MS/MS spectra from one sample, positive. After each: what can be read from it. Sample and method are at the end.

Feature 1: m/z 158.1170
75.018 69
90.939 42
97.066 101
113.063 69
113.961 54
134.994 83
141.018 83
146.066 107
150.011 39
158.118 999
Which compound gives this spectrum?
Ion formula probably C8H16NO2+. RT = 125 s

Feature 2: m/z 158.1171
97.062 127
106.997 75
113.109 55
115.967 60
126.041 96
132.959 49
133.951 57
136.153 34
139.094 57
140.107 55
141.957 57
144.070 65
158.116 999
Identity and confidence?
Ion C8H16NO2+, likely [M+H]+ of C8H15NO2; structure open. RT = 127 s

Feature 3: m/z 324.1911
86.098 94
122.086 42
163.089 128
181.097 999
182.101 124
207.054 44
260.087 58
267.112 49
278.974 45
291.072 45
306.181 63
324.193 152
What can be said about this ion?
Ion C16H26N3O4+, likely [M+H]+ of C16H25N3O4; structure open. This scan alone may not settle the call. RT = 148 s.
Peaks: 181.097 C9H13N2O2+; 306.181 C16H24N3O3+; 324.193 precursor

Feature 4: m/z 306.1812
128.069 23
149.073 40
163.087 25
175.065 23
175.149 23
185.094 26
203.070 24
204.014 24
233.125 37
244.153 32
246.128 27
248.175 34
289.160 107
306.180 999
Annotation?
Ion formula probably C16H24N3O3+. This scan alone may not settle the call. RT = 152 s

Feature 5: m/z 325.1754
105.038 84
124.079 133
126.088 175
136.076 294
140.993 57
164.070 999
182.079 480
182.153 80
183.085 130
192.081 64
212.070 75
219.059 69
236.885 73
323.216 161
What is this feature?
Ion formula probably C16H25N2O5+. RT = 152 s.
Peaks: 136.076 C8H10NO+; 140.993 C4HN2O4+; 164.070 C9H10NO2+; 182.153 C11H20NO+; 192.081 C14H10N+; 212.070 C13H10NO2+

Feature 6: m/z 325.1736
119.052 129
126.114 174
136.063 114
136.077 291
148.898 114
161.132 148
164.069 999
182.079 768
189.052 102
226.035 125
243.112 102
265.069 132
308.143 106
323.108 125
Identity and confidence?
Ion formula probably C16H25N2O5+. This scan alone may not settle the call. RT = 158 s

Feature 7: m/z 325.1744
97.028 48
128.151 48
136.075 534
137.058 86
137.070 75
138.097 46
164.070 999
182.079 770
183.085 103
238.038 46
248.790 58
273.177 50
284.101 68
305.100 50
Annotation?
Ion formula probably C16H25N2O5+. This scan alone may not settle the call. RT = 158 s.
Peaks: 97.028 C5H5O2+; 136.075 C8H10NO+; 137.070 C7H9N2O+; 164.070 C9H10NO2+

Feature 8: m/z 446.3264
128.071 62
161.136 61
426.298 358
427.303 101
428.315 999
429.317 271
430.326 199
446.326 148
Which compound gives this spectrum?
Ion formula C27H44NO4+; adduct and structure open. This scan alone may not settle the call. RT = 175 s.
Peaks: 128.071 C6H10NO2+; 428.315 C27H42NO3+; 446.326 precursor

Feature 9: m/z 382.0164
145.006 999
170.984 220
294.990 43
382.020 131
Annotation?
Likely 5'-Carboxy meloxicam, CN1C(C(=O)Nc2ncc(C(=O)O)s2)=C(O)c2ccccc2S1(=O)=O (C14H11N3O6S2, [M+H]+). RT = 182 s.
Ranked candidates for C14H11N3O6S2 [M+H]+: 0.76 5'-Carboxy meloxicam, CN1C(C(=O)Nc2ncc(C(=O)O)s2)=C(O)c2ccccc2S1(=O)=O; 0.24 other
Peaks: 145.006 C4H5N2O2S+

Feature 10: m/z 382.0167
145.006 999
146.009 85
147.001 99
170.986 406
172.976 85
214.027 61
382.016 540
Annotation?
Likely 5'-Carboxy meloxicam, CN1C(C(=O)Nc2ncc(C(=O)O)s2)=C(O)c2ccccc2S1(=O)=O (C14H11N3O6S2, [M+H]+). Class: Benzothiazines. RT = 183 s.
Ranked candidates for C14H11N3O6S2 [M+H]+: 0.75 5'-Carboxy meloxicam, CN1C(C(=O)Nc2ncc(C(=O)O)s2)=C(O)c2ccccc2S1(=O)=O; 0.25 other
Peaks: 145.006 C4H5N2O2S+; 214.027 C7H8N3O3S+; 382.016 precursor

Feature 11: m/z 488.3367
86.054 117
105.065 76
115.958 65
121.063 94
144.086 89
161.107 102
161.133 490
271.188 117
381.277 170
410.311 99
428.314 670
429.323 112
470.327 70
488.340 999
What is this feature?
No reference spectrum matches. No confident formula. Neutral losses: H2O to 470.327, C2H4O2 to 428.314. Small ions: 161.107 C10H13N2+, 105.065 C3H9N2O2+. RT = 196 s

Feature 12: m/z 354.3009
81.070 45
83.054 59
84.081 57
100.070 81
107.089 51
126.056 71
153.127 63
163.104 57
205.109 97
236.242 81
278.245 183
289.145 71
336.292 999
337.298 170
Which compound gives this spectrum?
Ion formula probably C21H40NO3+. RT = 220 s

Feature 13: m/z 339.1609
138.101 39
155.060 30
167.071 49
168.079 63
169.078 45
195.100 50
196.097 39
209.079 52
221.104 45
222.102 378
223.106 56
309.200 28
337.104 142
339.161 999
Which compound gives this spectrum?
Ion formula probably C22H19N4+. This scan alone may not settle the call. RT = 225 s

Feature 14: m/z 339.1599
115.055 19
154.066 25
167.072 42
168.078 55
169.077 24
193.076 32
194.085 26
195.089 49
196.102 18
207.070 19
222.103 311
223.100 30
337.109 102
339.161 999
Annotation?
Ion formula probably C22H19N4+. This scan alone may not settle the call. RT = 226 s

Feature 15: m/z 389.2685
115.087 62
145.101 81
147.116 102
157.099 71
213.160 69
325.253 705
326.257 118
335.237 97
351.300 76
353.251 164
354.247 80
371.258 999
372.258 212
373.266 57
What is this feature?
Ion formula C24H37O4+; adduct and structure open. This scan alone may not settle the call. RT = 236 s.
Ranked candidates for C24H36O4 [M+H]+: 0.10 3,12-Diketocholanic acid, CC(CCC(=O)O)C1CCC2C3CCC4CC(=O)CCC4(C)C3CC(=O)C12C; 0.04 3alpha-Hydroxy-12-oxo-5beta-chol-8(14)-en-24-oic Acid, CC(CCC(=O)O)C1CCC2=C3CCC4CC(O)CCC4(C)C3CC(=O)C21C; 0.03 7,12-Dioxo-5beta-cholan-24-oic acid, CC(CCC(=O)O)C1CCC2C3C(=O)CC4CCCCC4(C)C3CC(=O)C12C; 0.83 other
Peaks: 145.101 C11H13+; 147.116 C11H15+; 325.253 C23H33O+; 335.237 C24H31O+; 371.258 C24H35O3+

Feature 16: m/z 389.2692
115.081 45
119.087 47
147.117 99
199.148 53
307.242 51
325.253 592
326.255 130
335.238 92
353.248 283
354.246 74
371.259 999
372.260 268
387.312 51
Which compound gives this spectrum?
Ion formula C24H37O4+; adduct and structure open. This scan alone may not settle the call. RT = 238 s

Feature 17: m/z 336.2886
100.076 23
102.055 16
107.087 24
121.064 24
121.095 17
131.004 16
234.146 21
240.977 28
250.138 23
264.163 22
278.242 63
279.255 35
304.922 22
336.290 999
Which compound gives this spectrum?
Ion formula probably C21H38NO2+. This scan alone may not settle the call. RT = 240 s

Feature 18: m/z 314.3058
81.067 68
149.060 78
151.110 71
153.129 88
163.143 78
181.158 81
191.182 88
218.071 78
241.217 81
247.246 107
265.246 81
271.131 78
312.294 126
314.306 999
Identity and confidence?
Ion formula probably C19H40NO2+. RT = 251 s

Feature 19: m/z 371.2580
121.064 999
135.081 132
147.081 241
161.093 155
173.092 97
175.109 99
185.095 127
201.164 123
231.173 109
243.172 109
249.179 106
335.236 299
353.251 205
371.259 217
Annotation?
Ion formula C24H35O3+; adduct and structure open. This scan alone may not settle the call. RT = 271 s.
Peaks: 121.064 C8H9O+; 147.081 C10H11O+; 185.095 C13H13O+; 201.164 C15H21+; 231.173 C16H23O+; 243.172 C17H23O+; 335.236 C24H31O+; 371.259 precursor

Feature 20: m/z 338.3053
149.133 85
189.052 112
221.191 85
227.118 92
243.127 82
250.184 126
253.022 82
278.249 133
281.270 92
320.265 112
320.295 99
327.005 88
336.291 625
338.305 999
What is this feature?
Ion formula probably C21H40NO2+. RT = 278 s

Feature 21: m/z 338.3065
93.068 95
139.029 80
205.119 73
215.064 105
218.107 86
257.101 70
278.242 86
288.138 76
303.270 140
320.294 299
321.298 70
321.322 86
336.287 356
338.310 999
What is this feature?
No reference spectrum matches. No confident formula. Neutral losses: H2O to 320.294, H2O + NH3 to 303.270. RT = 279 s

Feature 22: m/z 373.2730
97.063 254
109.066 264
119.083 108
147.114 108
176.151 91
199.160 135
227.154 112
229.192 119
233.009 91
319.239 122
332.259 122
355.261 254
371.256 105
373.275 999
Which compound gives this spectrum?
Ion formula C24H37O3+; adduct and structure open. RT = 293 s

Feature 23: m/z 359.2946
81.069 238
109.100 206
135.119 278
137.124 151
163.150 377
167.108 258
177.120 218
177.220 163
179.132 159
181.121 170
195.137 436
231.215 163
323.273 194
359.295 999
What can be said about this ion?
Ion formula C24H39O2+; adduct and structure open. Some main peaks are unassigned, so the spectrum may be mixed. RT = 304 s

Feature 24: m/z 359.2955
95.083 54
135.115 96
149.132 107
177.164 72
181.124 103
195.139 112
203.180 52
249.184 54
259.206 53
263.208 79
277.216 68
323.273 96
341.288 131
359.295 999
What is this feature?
Ion formula C24H39O2+; adduct and structure open. RT = 304 s

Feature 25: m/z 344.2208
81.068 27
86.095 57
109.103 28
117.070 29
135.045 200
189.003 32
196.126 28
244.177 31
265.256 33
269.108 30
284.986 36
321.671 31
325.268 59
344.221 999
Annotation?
Ion formula C21H30NO3+; adduct and structure open. This scan alone may not settle the call. RT = 306 s

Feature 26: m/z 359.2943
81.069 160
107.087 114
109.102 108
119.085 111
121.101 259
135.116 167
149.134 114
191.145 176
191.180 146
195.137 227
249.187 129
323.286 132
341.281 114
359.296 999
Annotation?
Ion formula C24H39O2+; adduct and structure open. RT = 312 s

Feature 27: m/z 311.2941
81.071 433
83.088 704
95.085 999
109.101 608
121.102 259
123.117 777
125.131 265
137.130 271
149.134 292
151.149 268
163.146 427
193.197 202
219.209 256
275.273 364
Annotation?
Ion formula C20H39O2+; adduct and structure open. This scan alone may not settle the call. RT = 315 s

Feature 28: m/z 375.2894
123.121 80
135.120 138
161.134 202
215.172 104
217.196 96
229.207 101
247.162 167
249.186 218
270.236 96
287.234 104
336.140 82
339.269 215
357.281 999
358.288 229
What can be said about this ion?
Ion formula C24H39O3+; adduct and structure open. This scan alone may not settle the call. RT = 322 s

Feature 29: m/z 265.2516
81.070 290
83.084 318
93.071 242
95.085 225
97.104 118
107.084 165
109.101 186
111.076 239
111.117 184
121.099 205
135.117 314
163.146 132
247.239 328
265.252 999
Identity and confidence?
Ion formula C18H33O+; adduct and structure open. This scan alone may not settle the call. RT = 327 s

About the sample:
Source: Homo sapiens
Instrument: maXis
This injection: extract: methanol-water (1:1); clinical group: healthy; method: reverse phase C18, ESI positive, maXis II; material: feces
Study: twin study
Keywords: fecal, NAFLD, twins
Repository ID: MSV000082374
